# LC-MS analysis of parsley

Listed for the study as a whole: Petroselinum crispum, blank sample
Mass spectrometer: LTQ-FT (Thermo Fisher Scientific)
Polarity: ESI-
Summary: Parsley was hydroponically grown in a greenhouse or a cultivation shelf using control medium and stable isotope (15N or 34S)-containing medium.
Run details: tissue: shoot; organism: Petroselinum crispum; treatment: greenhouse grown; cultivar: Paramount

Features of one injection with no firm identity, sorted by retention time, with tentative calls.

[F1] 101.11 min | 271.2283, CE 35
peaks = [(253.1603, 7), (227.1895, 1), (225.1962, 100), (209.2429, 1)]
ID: Ion formula C16H31O3-; adduct and structure open. A better scan would help confirm this. Much of the strong signal is not assigned to this ion.

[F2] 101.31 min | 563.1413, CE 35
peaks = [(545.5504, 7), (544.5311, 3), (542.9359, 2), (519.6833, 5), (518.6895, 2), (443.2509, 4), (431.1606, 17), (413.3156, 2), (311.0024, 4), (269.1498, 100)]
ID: Ion formula C26H27O14-; adduct and structure open. A better scan would help confirm this. Much of the strong signal is not assigned to this ion. The spectrum may be mixed.

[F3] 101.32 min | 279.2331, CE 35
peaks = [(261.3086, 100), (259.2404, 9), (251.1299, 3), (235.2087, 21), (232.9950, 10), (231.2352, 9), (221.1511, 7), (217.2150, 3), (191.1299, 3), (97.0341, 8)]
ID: Tentative composition C18H31O2-. This ion alone may not settle the call. Much of the strong signal is not assigned to this ion.

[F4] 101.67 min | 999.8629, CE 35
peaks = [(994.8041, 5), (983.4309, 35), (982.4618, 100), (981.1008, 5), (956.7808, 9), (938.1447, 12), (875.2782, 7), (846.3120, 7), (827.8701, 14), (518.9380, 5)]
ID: Tentative composition C63H115O8-. A better scan would help confirm this. Much of the strong signal is not assigned to this ion.

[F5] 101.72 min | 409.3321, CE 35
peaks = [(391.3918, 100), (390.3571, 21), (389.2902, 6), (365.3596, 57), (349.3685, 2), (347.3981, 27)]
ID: Tentative composition C25H45O4-. A better scan would help confirm this. Much of the strong signal is not assigned to this ion.

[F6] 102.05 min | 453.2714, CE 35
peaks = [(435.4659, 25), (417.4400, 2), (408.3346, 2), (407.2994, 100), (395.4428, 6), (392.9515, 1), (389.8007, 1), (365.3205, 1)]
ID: Ranked ion formulas (unconfirmed): C23H41N4OS2- (43% of fragment height).

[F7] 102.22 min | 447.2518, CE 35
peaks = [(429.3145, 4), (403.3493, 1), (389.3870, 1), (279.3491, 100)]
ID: Tentative composition C22H40O7P-. A better scan would help confirm this. Much of the strong signal is not assigned to this ion.

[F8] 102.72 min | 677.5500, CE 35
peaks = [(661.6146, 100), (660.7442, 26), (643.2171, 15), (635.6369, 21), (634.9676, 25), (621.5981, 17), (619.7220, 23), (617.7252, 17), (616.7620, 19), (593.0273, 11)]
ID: Likely inorganic or metal-containing ion.

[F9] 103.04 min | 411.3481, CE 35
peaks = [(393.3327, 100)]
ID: Tentative composition C25H47O4-. A better scan would help confirm this.

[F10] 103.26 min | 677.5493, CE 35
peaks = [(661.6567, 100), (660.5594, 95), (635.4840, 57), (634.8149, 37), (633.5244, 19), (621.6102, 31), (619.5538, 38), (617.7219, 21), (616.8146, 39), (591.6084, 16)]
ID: Likely inorganic or metal-containing ion.

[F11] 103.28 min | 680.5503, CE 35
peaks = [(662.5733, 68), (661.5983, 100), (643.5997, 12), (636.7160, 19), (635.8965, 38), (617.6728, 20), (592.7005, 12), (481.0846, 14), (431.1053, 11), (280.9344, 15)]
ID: Likely inorganic or metal-containing ion. The spectrum may be mixed.

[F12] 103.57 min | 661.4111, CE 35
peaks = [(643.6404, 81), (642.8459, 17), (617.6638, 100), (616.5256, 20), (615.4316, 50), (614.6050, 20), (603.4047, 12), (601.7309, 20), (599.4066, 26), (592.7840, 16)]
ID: Tentative composition C41H57O7-. A better scan would help confirm this. Much of the strong signal is not assigned to this ion.

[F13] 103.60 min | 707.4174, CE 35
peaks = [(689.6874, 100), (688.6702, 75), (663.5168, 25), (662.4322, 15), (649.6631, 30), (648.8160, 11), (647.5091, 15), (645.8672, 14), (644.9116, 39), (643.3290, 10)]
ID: Tentative composition C42H59O9-. This ion alone may not settle the call. Much of the strong signal is not assigned to this ion.

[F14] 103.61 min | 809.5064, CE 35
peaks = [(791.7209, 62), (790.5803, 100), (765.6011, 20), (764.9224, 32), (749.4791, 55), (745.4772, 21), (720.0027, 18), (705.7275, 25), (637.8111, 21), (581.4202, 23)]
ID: Tentative composition C44H73O13-. Much of the strong signal is not assigned to this ion.

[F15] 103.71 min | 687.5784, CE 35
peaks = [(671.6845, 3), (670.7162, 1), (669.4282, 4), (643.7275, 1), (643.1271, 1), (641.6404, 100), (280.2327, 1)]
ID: Likely inorganic or metal-containing ion.

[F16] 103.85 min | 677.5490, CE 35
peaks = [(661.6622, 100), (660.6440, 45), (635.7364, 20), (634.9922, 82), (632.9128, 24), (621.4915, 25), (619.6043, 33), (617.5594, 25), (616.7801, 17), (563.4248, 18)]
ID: Likely inorganic or metal-containing ion.

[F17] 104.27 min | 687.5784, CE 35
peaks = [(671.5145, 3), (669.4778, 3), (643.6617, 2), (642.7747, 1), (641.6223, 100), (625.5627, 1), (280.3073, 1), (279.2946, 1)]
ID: Likely inorganic or metal-containing ion. A better scan would help confirm this.

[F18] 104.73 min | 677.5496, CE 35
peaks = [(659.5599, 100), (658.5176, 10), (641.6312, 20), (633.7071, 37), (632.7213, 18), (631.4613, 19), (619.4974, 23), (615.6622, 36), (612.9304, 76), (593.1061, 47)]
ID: Likely inorganic or metal-containing ion.

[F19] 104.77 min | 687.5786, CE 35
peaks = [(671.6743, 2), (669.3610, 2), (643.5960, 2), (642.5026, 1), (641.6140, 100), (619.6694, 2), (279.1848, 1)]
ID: Likely inorganic or metal-containing ion.

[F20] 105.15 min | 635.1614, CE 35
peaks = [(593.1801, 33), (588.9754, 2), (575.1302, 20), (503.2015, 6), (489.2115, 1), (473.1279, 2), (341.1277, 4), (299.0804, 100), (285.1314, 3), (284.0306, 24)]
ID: Tentative composition C29H31O16-. A better scan would help confirm this. Much of the strong signal is not assigned to this ion.

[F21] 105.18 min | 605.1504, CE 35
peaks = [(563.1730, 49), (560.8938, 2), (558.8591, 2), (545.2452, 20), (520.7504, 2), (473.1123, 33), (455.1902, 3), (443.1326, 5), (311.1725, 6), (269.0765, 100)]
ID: Tentative composition C28H29O15-. Much of the strong signal is not assigned to this ion.

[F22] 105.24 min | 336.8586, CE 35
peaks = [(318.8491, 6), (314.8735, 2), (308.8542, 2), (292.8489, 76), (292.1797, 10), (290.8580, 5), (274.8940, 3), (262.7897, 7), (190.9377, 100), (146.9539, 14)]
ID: Likely inorganic or metal-containing ion.

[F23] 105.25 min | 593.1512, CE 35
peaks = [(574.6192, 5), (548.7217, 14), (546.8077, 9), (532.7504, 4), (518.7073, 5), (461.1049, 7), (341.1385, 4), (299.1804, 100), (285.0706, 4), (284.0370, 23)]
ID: Tentatively kaempferol-3-O-rutinoside, CC1OC(OCC2OC(Oc3c(-c4ccc(O)cc4)oc4cc(O)cc(O)c4c3=O)C(O)C(O)C2O)C(O)C(O)C1O or a related isomer (C27H30O15, [M-H]-).

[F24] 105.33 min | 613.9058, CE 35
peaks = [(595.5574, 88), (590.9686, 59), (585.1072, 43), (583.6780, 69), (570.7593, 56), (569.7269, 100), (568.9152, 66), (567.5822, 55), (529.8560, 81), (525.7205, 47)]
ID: Likely inorganic or metal-containing ion. The spectrum may be mixed.
